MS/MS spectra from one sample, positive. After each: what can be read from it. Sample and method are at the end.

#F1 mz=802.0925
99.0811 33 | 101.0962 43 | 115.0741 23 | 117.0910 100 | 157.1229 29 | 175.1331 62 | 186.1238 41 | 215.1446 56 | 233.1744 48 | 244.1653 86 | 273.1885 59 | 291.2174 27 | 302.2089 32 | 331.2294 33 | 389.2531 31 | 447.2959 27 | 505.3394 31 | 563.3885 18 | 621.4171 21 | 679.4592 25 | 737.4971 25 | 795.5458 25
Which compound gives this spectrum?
By mass alone: 157.1229 C9H17O2+, 117.0910 C6H13O2+, 101.0962 C6H13O+, 99.0811 C6H11O+. Formula: undetermined. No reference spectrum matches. It comes off at 8.8 min.

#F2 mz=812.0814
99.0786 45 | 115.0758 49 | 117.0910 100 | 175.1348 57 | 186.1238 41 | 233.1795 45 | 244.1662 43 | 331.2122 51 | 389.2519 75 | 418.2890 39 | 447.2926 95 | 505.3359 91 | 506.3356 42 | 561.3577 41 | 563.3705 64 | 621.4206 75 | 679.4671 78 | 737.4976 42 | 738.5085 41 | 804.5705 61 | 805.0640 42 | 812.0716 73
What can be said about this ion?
By mass alone: 117.0910 C6H13O2+, 115.0758 C6H11O2+. Formula: undetermined. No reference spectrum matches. It comes off at 8.8 min.

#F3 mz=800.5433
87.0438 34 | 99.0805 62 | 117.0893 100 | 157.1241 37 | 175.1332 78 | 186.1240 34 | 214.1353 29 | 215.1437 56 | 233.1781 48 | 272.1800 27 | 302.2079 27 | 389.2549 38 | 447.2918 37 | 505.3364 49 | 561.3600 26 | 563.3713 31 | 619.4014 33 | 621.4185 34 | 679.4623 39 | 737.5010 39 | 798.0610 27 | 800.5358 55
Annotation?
By mass alone: 99.0805 C6H11O+, 87.0438 C4H7O2+. Formula: undetermined. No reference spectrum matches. It comes off at 8.8 min.

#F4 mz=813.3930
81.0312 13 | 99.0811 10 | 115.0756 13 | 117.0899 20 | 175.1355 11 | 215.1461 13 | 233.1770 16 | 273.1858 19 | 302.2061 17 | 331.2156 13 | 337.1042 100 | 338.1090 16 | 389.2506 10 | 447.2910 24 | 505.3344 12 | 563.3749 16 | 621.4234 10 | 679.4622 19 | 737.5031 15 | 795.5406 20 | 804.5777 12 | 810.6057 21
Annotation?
By mass alone: 115.0756 C6H11O2+, 99.0811 C6H11O+. Formula: undetermined. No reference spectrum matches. It comes off at 8.8 min.

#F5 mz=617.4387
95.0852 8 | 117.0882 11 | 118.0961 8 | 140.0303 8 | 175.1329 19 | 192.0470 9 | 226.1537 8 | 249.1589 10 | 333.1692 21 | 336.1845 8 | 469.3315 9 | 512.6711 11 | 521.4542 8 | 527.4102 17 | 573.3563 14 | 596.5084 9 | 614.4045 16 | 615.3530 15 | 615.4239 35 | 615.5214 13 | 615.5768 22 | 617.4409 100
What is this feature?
Tentative composition C35H62NaO7+. A better scan would help confirm this. It comes off at 8.8 min.

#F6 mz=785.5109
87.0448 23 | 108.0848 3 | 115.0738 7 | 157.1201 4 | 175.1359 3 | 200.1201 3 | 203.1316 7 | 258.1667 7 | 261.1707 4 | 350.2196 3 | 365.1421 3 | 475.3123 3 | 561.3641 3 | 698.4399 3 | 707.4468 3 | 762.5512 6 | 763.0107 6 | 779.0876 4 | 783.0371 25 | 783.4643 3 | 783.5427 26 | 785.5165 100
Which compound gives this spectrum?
By mass alone: 87.0448 C4H7O2+. Formula: undetermined. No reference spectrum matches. It comes off at 8.8 min.

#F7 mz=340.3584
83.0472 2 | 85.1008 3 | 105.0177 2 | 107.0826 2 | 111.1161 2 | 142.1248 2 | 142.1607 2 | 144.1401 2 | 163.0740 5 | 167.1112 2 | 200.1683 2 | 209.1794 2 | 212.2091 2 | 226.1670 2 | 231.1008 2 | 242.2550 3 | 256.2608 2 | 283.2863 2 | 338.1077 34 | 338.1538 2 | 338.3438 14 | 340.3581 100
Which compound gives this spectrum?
By mass alone: 105.0177 C3H5O4+, 85.1008 C6H13+. Formula: undetermined. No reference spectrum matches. It comes off at 8.9 min.

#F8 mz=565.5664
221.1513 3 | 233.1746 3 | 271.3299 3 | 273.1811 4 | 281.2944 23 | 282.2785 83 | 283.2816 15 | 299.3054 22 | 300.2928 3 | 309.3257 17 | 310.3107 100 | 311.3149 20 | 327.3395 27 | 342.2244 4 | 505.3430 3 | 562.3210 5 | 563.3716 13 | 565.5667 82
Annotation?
Likely N-[2-(hexadecanoylamino)ethyl]octadecanamide, CCCCCCCCCCCCCCCCCC(=O)NCCNC(=O)CCCCCCCCCCCCCCC or a close isomer (C36H72N2O2, [M+H]+). Class: Fatty Acyls. A better scan would help confirm this. (p = 0.71). It comes off at 8.9 min.
Annotated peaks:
- 281.2944: C18H37N2+
- 282.2785: C18H36NO+
- 299.3054: C18H39N2O+
- 309.3257: C20H41N2+
- 310.3107: C20H40NO+
- 565.5667: C36H73N2O2+ (precursor)
Possible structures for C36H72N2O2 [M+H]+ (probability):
- N-[2-(hexadecanoylamino)ethyl]octadecanamide, CCCCCCCCCCCCCCCCCC(=O)NCCNC(=O)CCCCCCCCCCCCCCC (0.71)
- something else (0.29)

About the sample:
Organism: Homo sapiens
Acquired on: maXis
Material: feces
Project: Danone fermentation study
